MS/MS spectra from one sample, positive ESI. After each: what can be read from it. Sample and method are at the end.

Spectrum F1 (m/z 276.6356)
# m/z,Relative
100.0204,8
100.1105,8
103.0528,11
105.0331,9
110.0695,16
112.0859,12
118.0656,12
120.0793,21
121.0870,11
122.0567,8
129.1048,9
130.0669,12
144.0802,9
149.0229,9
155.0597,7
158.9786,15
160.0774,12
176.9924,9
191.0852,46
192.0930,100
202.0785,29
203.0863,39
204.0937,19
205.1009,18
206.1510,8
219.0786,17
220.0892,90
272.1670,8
No confident match or formula. RT 1.8 min.

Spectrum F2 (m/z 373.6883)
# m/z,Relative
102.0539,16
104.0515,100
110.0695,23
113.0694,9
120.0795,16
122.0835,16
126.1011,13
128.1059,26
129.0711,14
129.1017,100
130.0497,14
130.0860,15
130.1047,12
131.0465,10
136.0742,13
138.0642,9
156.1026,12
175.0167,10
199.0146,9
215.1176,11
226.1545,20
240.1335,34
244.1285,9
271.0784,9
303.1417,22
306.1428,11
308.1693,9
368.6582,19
Small ions: 156.1026 C8H14NO2+, 102.0539 C4H8NO2+. RT 3.8 min.

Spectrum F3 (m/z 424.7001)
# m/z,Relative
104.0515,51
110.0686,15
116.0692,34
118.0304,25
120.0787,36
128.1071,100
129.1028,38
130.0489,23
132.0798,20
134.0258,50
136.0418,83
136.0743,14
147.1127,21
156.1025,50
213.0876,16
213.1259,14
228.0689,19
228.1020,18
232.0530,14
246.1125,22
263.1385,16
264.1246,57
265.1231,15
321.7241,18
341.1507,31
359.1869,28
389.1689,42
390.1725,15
Small ions: 116.0692 C5H10NO2+. RT 3.9 min.

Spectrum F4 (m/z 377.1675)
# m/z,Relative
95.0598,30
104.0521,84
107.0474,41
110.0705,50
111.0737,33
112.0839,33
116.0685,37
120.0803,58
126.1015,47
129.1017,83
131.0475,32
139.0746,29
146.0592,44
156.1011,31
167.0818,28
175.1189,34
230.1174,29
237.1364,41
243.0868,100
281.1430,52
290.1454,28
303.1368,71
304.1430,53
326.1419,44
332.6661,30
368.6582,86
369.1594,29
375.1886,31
Small ions: 116.0685 C5H10NO2+. RT 4.0 min.

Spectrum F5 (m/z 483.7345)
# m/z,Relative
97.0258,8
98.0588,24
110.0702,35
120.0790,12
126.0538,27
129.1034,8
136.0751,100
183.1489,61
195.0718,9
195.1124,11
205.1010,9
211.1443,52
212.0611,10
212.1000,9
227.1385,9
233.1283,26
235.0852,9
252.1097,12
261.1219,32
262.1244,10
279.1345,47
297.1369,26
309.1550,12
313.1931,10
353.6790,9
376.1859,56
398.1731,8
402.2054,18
Small ions: 129.1034 C6H13N2O+. RT 4.0 min.

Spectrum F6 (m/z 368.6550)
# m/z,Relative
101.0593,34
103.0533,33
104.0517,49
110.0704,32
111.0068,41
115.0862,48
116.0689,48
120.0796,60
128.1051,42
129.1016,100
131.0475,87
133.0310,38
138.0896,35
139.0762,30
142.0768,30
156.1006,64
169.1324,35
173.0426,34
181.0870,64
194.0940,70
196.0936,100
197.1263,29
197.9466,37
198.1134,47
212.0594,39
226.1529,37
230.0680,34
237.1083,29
Small ions: 116.0689 C5H10NO2+, 115.0862 C5H11N2O+. RT 4.0 min.

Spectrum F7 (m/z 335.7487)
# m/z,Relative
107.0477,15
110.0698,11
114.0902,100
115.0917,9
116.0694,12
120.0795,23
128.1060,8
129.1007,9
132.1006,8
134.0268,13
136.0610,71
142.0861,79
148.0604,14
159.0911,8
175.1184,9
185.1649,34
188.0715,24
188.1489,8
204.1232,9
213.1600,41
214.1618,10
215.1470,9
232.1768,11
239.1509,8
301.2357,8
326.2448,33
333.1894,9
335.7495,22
Small ions: 116.0694 C5H10NO2+. RT 4.5 min.

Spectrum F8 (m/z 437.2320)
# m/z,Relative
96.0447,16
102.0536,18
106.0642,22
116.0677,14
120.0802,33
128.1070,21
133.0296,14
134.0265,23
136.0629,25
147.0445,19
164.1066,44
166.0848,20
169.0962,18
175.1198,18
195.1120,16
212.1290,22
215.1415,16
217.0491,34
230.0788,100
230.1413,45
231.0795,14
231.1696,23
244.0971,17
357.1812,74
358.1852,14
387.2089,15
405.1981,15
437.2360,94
Small ions: 102.0536 C4H8NO2+. RT 4.5 min.

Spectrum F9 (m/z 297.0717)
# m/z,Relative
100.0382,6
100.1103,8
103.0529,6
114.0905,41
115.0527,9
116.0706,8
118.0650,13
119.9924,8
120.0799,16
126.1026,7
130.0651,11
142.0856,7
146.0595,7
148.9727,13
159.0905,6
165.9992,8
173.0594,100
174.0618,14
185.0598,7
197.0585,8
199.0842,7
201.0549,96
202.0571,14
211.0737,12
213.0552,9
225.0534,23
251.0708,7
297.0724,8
Neutral losses: C3H2O3 to 211.0737. Small ions: 116.0706 C5H10NO2+, 100.1103 C6H14N+. RT 4.5 min.

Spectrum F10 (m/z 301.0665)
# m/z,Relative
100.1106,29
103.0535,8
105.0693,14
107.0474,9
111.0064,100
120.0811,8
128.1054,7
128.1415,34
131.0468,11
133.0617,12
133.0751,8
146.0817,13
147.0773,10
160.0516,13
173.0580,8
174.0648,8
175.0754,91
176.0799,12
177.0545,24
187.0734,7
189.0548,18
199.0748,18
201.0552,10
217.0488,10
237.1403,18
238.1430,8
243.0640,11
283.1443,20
Small ions: 100.1106 C6H14N+. RT 4.9 min.

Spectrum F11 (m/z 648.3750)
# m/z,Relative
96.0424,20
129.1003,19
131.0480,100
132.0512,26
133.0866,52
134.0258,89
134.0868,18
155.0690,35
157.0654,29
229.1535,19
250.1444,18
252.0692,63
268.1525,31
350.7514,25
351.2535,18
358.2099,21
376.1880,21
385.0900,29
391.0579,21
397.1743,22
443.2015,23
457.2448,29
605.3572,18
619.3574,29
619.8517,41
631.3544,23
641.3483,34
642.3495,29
Neutral losses: NH3 to 631.3544. RT 5.1 min.

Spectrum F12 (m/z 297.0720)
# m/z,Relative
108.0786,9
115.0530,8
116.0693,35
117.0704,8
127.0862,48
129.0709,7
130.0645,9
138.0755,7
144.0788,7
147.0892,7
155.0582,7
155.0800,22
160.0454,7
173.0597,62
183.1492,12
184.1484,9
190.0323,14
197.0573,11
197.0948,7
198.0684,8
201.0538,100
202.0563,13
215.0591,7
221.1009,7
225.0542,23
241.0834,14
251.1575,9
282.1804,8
Tentative composition C17H13O5+. This scan alone may not settle the call. RT 5.6 min.
Annotated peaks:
115.0530 = C9H7+
129.0709 = C10H9+
173.0597 = C11H9O2+
197.0573 = C13H9O2+
197.0948 = C14H13O+
201.0538 = C12H9O3+
225.0542 = C14H9O3+
241.0834 = C15H13O3+

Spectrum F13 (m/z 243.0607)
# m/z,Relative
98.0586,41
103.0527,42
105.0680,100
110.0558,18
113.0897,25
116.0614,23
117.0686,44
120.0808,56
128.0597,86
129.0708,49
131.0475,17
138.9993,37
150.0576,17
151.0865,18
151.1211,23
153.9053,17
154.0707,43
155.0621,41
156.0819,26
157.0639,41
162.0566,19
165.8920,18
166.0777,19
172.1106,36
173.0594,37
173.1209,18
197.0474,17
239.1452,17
Formula candidates: C10H15N2OS2+ (65% of fragment height). RT 5.6 min.

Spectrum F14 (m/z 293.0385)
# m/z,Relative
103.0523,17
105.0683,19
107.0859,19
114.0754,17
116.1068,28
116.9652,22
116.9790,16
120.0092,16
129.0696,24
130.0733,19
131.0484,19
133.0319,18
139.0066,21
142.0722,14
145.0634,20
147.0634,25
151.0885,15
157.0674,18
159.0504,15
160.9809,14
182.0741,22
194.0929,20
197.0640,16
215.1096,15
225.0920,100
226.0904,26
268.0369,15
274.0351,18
No annotation. RT 7.0 min.

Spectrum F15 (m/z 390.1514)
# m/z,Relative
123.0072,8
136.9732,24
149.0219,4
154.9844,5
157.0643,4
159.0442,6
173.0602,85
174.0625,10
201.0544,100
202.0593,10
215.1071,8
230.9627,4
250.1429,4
Tentative composition C20H24NO7+. RT 7.5 min.
Annotated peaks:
149.0219 = C8H5O3+
157.0643 = C11H9O+
159.0442 = C10H7O2+
173.0602 = C11H9O2+
201.0544 = C12H9O3+
215.1071 = C14H15O2+
250.1429 = C14H20NO3+

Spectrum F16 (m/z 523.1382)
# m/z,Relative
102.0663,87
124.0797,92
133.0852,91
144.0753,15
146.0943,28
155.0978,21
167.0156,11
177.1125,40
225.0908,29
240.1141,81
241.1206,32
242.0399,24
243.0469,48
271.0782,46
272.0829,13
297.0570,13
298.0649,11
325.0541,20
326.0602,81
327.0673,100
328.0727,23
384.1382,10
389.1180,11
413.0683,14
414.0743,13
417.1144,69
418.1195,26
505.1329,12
Tentative composition C28H27O8S+. RT 7.9 min.
Annotated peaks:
167.0156 = C8H7O2S+
241.1206 = C16H17O2+
325.0541 = C18H13O4S+
327.0673 = C18H15O4S+
413.0683 = C21H17O7S+
505.1329 = C28H25O7S+

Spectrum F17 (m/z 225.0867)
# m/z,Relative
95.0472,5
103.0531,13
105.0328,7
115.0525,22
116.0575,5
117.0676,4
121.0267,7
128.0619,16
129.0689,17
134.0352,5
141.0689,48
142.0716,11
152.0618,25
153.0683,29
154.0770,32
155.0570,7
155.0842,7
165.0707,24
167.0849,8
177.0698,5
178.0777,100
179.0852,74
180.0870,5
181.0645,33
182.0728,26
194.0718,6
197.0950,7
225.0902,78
Ion C15H13O2+, likely [M+H]+ of C15H12O2; structure open. RT 8.2 min.
Annotated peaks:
95.0472 = C6H7O+
103.0531 = C8H7+
105.0328 = C7H5O+
115.0525 = C9H7+
117.0676 = C9H9+
121.0267 = C7H5O2+
129.0689 = C10H9+
141.0689 = C11H9+
153.0683 = C12H9+
155.0842 = C12H11+
165.0707 = C13H9+
167.0849 = C13H11+
177.0698 = C14H9+
179.0852 = C14H11+
181.0645 = C13H9O+
197.0950 = C14H13O+
225.0902 = C15H13O2+ precursor

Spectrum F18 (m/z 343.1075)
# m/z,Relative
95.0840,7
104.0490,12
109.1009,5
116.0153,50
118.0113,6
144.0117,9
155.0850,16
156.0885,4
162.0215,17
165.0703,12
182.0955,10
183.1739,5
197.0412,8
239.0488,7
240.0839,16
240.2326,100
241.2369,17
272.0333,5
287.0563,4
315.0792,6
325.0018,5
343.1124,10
Tentative composition C18H19N2O3S+. RT 8.2 min.
Annotated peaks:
95.0840 = C7H11+
104.0490 = C7H6N+
109.1009 = C8H13+
116.0153 = C4H6NOS+
144.0117 = C5H6NO2S+
155.0850 = C12H11+
162.0215 = C5H8NO3S+
182.0955 = C13H12N+
197.0412 = C13H9S+
240.0839 = C15H14NS+
272.0333 = C14H10NO3S+
315.0792 = C16H15N2O3S+
343.1124 = C18H19N2O3S+ precursor

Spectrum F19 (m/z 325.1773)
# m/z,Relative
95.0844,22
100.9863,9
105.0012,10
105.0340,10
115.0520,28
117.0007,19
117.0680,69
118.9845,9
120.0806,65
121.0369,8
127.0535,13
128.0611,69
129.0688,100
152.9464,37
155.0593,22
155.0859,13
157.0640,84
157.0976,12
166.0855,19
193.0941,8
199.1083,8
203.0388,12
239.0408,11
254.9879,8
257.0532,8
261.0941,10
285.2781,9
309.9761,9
Formula candidates: C13H29N2O5S+ (84% of fragment height). RT 8.3 min.

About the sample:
Organism or sample type: Photorhabdus or Xenorhabdus
Acquired on: impact
Preparation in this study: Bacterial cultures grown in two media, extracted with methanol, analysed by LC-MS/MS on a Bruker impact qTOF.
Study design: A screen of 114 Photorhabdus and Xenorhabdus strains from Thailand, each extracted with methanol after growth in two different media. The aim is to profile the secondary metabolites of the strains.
Sample: material: bacterial culture extract; method: Bruker impact qTOF LC-MS/MS; extract: methanol
Study: PhotoXeno Thai screen
Tags: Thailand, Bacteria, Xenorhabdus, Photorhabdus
